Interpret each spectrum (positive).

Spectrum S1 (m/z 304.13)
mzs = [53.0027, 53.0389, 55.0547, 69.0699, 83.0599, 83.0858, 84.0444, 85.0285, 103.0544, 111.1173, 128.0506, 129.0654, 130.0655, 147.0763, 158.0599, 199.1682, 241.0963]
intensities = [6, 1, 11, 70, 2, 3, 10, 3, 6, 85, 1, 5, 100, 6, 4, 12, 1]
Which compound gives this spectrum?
Low-mass fragments fit 130.0655 C9H8N+, 111.1173 C8H15+, 103.0544 C8H7+, 84.0444 C4H6NO+, 69.0699 C5H9+, 55.0547 C4H7+. No confident formula. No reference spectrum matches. RT = 7.7 min

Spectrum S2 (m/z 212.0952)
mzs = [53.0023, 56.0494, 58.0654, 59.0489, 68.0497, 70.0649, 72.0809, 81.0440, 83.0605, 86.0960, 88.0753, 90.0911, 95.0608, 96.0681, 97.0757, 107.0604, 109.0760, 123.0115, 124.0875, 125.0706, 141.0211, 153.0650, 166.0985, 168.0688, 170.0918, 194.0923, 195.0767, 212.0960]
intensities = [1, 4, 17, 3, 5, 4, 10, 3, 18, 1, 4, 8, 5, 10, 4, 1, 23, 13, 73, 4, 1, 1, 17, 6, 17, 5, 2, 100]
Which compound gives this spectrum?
Low-mass fragments fit 109.0760 C6H9N2+, 97.0757 C5H9N2+, 95.0608 C5H7N2+, 90.0911 C4H12NO+, 83.0605 C4H7N2+, 72.0809 C4H10N+, 70.0649 C4H8N+, 68.0497 C4H6N+, 58.0654 C3H8N+, 56.0494 C3H6N+. No confident formula. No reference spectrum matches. RT = 7.7 min

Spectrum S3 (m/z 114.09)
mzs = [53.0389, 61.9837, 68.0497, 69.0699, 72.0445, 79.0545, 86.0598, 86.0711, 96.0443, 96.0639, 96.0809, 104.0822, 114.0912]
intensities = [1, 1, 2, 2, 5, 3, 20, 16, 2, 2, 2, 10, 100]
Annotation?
Low-mass fragments fit 96.0809 C6H10N+, 86.0711 C3H8N3+, 86.0598 C4H8NO+, 72.0445 C3H6NO+, 69.0699 C5H9+, 68.0497 C4H6N+, 53.0389 C4H5+. No confident formula. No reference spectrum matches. RT = 7.7 min

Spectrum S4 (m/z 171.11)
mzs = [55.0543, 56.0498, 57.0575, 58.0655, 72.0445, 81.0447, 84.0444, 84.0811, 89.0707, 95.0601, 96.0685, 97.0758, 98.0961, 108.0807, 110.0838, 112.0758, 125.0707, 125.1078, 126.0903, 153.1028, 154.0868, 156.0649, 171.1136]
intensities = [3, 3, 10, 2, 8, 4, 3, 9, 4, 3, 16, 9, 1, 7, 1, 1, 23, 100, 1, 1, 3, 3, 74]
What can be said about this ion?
Low-mass fragments fit 125.0707 C6H9N2O+, 97.0758 C5H9N2+. No confident formula. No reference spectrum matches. RT = 7.7 min

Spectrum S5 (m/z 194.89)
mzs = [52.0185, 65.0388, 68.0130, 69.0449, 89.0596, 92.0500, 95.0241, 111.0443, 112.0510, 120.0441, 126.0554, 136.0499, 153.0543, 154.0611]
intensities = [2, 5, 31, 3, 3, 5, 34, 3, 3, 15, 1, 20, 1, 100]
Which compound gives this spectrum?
No confident formula. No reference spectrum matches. RT = 7.7 min

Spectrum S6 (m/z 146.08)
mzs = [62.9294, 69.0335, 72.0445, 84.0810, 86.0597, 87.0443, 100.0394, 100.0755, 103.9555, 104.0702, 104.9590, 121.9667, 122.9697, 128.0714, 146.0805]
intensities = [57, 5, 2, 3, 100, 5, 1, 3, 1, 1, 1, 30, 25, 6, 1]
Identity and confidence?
Low-mass fragments fit 87.0443 C4H7O2+, 86.0597 C4H8NO+. No confident formula. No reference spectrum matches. RT = 7.7 min

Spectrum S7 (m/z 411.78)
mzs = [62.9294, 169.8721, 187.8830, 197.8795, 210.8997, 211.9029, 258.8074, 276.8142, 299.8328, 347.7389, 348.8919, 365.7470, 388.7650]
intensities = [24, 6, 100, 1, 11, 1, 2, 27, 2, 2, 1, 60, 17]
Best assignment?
Reads as inorganic or metal-containing ion. (p = 0.80). RT = 7.8 min

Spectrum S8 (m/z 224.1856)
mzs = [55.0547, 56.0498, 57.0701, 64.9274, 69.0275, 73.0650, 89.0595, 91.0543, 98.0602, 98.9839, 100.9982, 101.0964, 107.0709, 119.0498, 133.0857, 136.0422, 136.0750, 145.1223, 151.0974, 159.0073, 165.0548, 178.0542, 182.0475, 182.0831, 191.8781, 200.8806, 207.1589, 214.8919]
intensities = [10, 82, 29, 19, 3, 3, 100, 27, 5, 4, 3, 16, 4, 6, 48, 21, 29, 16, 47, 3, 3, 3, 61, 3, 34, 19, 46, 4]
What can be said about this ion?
Low-mass fragments fit 151.0974 C7H11N4+. No confident formula. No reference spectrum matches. RT = 7.8 min

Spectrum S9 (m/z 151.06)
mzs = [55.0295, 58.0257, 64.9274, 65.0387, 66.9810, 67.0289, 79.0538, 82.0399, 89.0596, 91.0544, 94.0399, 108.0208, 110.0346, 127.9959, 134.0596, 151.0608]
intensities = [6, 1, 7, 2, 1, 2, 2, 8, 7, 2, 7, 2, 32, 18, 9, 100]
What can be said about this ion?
Low-mass fragments fit 110.0346 C4H4N3O+, 94.0399 C4H4N3+, 89.0596 C4H9O2+, 82.0399 C3H4N3+, 55.0295 C2H3N2+. No confident formula. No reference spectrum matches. RT = 7.8 min

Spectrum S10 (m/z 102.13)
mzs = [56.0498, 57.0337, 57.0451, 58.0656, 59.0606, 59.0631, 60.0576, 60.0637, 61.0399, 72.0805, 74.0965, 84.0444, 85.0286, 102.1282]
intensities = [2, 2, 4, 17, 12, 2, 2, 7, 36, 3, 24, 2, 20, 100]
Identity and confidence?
Low-mass fragments fit 58.0656 C3H8N+. No confident formula. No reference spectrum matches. RT = 7.8 min

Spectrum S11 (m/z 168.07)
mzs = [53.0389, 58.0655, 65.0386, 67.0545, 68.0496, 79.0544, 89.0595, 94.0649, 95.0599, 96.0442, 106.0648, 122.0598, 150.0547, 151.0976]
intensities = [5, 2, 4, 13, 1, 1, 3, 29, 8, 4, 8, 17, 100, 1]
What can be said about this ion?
Low-mass fragments fit 106.0648 C7H8N+, 95.0599 C5H7N2+, 94.0649 C6H8N+. No confident formula. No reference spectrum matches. RT = 7.8 min

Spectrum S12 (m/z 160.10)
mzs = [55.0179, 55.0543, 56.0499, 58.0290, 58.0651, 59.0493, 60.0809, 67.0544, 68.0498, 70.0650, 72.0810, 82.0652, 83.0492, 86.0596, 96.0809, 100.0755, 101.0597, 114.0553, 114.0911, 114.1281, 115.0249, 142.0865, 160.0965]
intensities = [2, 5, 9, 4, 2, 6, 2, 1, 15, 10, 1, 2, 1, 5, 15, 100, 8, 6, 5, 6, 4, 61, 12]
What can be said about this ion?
No confident formula. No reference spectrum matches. RT = 7.8 min

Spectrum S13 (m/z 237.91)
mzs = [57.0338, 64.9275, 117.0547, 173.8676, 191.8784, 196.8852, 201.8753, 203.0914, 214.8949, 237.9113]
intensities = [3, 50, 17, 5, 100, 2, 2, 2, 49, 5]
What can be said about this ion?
Reads as inorganic or metal-containing ion. (p = 0.80). RT = 7.8 min

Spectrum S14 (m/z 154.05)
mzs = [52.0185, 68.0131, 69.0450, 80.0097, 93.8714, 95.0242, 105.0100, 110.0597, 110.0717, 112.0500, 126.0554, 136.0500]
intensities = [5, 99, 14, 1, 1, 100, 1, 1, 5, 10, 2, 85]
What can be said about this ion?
Low-mass fragments fit 112.0500 C4H6N3O+, 95.0242 C4H3N2O+, 68.0131 C3H2NO+. No confident formula. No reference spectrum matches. RT = 7.9 min

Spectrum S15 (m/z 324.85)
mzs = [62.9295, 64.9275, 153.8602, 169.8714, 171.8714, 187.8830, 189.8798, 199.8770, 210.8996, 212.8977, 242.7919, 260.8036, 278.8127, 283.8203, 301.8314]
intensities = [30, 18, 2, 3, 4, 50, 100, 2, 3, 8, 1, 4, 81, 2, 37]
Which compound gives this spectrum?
Reads as inorganic or metal-containing ion. (p = 0.80). RT = 7.9 min

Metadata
Organism: Homo sapiens
Mass spectrometer: Q Exactive
Clinical group: resistant hypertension patients
Extract: chloroform/methanol/water (1:3:1)
Smoking: ExSmoker
Material: urine
Method: pHILIC, Q Exactive, positive mode MS/MS
Project: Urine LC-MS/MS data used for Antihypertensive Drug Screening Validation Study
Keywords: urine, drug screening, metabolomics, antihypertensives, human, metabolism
